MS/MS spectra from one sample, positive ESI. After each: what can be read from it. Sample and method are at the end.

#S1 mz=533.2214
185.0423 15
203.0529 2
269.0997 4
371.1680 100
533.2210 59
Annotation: Ion C22H38NaO13+, likely [M+Na]+ of C22H38O13; structure open. Class: Saccharolipids. Retention time: 5.5 min.
Chance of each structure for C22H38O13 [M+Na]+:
- CC(C)CC(=O)OC1C(CO)OC(OC2(CO)OC(CO)C(O)C2O)C(OC(=O)CC(C)C)C1O, p=0.07
- CCC(C)C(=O)OC1C(O)C(OC2(CO)OC(CO)C(O)C2O)OC(CO)C1OC(=O)CC(C)C, p=0.06
- CC(C)CC(=O)OC1C(CO)OC(OC2(CO)OC(CO)C(O)C2O)C(O)C1OC(=O)CC(C)C, p=0.06
- CCC(C)C(=O)OC1C(CO)OC(OC2(CO)OC(CO)C(O)C2O)C(OC(=O)C(C)CC)C1O, p=0.05
- none of these, p=0.76
Fragment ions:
- 533.2210 C22H38NaO13+ (precursor)
- 371.1680 C16H28NaO8+ loss of C6H10O5
- 185.0423 C6H10NaO5+

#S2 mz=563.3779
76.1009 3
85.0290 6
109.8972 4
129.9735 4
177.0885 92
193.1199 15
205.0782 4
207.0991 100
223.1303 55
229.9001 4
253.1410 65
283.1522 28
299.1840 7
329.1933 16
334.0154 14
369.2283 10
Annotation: Tentative formulas, best first: C27H56NaO10+ 0.57. The first would be C27H56O10 as [M+Na]+. Under C27H56NaO10+: main product ions: 329.1933 C15H30NaO6+, 299.1840 C14H28NaO5+, 85.0290 C4H5O2+. Retention time: 5.5 min.

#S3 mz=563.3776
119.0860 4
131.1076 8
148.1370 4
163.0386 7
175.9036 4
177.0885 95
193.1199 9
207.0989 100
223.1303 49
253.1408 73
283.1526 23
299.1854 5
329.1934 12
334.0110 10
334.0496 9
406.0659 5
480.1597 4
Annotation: Tentative formulas, best first: C27H56NaO10+ 0.66. The first would be C27H56O10 as [M+Na]+. Under C27H56NaO10+: fragments: 329.1934 C15H30NaO6+, 299.1854 C16H27O5+, 163.0386 C9H7O3+, 131.1076 C7H15O2+. Retention time: 5.5 min.

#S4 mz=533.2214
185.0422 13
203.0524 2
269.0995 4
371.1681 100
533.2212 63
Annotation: Ion C22H38NaO13+, likely [M+Na]+ of C22H38O13; structure open. Class: Saccharolipids. Retention time: 5.5 min.
Chance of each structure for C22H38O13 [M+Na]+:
- CC(C)CC(=O)OC1C(CO)OC(OC2(CO)OC(CO)C(O)C2O)C(OC(=O)CC(C)C)C1O, p=0.07
- CCC(C)C(=O)OC1C(O)C(OC2(CO)OC(CO)C(O)C2O)OC(CO)C1OC(=O)CC(C)C, p=0.06
- CC(C)CC(=O)OC1C(CO)OC(OC2(CO)OC(CO)C(O)C2O)C(O)C1OC(=O)CC(C)C, p=0.06
- CCC(C)C(=O)OC1C(CO)OC(OC2(CO)OC(CO)C(O)C2O)C(OC(=O)C(C)CC)C1O, p=0.05
- none of these, p=0.76
Fragment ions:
- 533.2212 C22H38NaO13+ (precursor)
- 371.1681 C16H28NaO8+ loss of C6H10O5
- 185.0422 C6H10NaO5+

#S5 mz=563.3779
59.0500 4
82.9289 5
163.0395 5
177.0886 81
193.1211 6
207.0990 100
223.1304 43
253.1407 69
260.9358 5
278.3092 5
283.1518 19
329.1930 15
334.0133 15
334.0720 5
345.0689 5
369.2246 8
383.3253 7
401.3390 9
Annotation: Tentative formulas, best first: C27H56NaO10+ 0.21. Retention time: 5.4 min.

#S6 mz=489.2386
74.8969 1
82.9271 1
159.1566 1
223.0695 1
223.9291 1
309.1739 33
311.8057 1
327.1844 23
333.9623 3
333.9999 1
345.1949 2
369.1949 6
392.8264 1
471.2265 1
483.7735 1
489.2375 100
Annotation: Mass differences fit C6H12O6 to 309.1739. Tentative formulas, best first: C21H37N4O7S+ 0.13. Retention time: 5.5 min.

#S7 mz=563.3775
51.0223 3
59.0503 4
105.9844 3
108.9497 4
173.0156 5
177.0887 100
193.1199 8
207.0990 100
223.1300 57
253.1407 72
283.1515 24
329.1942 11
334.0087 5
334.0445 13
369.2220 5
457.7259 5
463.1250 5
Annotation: Tentative formulas, best first: C27H56NaO10+ 0.68. The first would be C27H56O10 as [M+Na]+. Retention time: 5.6 min.

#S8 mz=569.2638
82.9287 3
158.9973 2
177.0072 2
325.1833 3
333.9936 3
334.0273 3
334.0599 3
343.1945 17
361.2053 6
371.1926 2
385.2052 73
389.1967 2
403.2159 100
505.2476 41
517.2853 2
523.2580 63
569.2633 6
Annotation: Mass differences fit CH2O2 to 523.2580, CH2O2 + H2O to 505.2476. Tentative formulas, best first: C26H41N4O8S+ 0.08. Retention time: 5.4 min.

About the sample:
Organism: Nicotiana tabacum
Acquired on: Orbitrap Fusion
Material: flower
Setting: botanical garden, adult live plants
Dataset: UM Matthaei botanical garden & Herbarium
